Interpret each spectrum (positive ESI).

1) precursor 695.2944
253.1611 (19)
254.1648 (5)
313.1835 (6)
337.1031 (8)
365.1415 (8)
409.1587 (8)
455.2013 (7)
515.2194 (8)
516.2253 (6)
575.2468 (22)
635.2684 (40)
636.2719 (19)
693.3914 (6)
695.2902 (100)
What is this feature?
Ion formula probably C32H48NaO15+. A better scan would help confirm this. Confidence 0.83. Eluted at 5.5 min.
Peak assignments: 253.1611 C18H21O+; 455.2013 C24H32NaO7+; 515.2194 C24H35O12+; 635.2684 C30H44NaO13+ loss of C2H4O2; 695.2902 C32H48NaO15+ (precursor)

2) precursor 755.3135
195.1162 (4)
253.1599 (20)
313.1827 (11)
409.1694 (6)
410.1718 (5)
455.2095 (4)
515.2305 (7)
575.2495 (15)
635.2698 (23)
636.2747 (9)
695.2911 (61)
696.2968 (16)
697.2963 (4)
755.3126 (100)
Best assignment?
Ion formula probably C34H52NaO17+. Confidence 0.67. Eluted at 5.5 min.
Peak assignments: 253.1599 C18H21O+; 575.2495 C28H40NaO11+; 755.3126 C34H52NaO17+ (precursor)

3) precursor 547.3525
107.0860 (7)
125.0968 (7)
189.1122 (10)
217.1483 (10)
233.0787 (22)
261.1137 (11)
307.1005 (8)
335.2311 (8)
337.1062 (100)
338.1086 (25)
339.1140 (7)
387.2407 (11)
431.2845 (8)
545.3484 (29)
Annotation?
Ion formula probably C28H51O10+. A better scan would help confirm this. Some main peaks are unassigned, so the spectrum may be mixed. Eluted at 5.6 min.

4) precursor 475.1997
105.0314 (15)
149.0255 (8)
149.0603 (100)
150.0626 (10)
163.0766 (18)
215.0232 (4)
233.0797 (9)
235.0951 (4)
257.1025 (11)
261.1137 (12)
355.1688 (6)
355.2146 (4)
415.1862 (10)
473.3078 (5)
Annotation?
Ion C25H31O9+, likely [M+H]+ of C25H30O9; structure open. Class: Benzene and substituted derivatives. This ion alone may not settle the call. Confidence 0.85. Eluted at 5.7 min.
Peak assignments: 149.0255 C8H5O3+; 149.0603 C9H9O2+; 163.0766 C10H11O2+; 233.0797 C13H13O4+; 235.0951 C13H15O4+; 257.1025 C12H17O6+; 261.1137 C15H17O4+

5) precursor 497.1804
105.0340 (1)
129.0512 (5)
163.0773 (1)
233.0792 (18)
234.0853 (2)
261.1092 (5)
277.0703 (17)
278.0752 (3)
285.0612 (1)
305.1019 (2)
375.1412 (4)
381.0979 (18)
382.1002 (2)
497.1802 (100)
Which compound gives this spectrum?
Ion C25H30NaO9+, likely [M+Na]+ of C25H30O9; structure open. Confidence 0.89. Eluted at 5.7 min.
Peak assignments: 105.0340 C7H5O+; 129.0512 C4H10NaO3+; 163.0773 C10H11O2+; 261.1092 C13H18NaO4+; 381.0979 C19H18NaO7+; 497.1802 C25H30NaO9+ (precursor)

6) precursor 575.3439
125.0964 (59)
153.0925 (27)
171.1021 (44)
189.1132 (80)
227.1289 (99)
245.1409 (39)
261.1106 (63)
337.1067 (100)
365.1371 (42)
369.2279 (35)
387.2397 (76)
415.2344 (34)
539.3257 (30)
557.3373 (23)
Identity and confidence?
Ion formula C29H51O11+; adduct and structure open. Class: Glycerolipids. Confidence 0.98. Eluted at 5.7 min.
Peak assignments: 125.0964 C8H13O+; 153.0925 C9H13O2+; 171.1021 C9H15O3+; 189.1132 C9H17O4+; 227.1289 C12H19O4+; 245.1409 C12H21O5+; 261.1106 C15H17O4+; 369.2279 C20H33O6+; 387.2397 C20H35O7+; 415.2344 C21H35O8+; 539.3257 C29H47O9+ loss of 2 H2O; 557.3373 C29H49O10+ loss of H2O

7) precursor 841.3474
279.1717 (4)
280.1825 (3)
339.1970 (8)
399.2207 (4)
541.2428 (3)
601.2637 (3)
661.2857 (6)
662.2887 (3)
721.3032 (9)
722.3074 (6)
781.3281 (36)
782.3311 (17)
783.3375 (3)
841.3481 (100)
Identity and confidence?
Losses from the precursor: C2H4O2 to 781.3281, C6H12O6 to 661.2857. Eluted at 5.7 min.

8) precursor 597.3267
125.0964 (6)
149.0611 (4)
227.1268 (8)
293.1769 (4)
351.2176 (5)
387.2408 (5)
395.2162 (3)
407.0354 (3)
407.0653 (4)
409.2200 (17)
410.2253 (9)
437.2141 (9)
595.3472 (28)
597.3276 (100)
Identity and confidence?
Ion formula C29H50NaO11+; adduct and structure open. Class: Glycerolipids. Confidence 0.98. Eluted at 5.7 min.
Peak assignments: 125.0964 C8H13O+; 149.0611 C9H9O2+; 293.1769 C17H25O4+; 387.2408 C20H35O7+; 437.2141 C21H34NaO8+; 597.3276 C29H50NaO11+ (precursor)

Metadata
Organism: Homo sapiens
Mass spectrometer: maXis
Preparation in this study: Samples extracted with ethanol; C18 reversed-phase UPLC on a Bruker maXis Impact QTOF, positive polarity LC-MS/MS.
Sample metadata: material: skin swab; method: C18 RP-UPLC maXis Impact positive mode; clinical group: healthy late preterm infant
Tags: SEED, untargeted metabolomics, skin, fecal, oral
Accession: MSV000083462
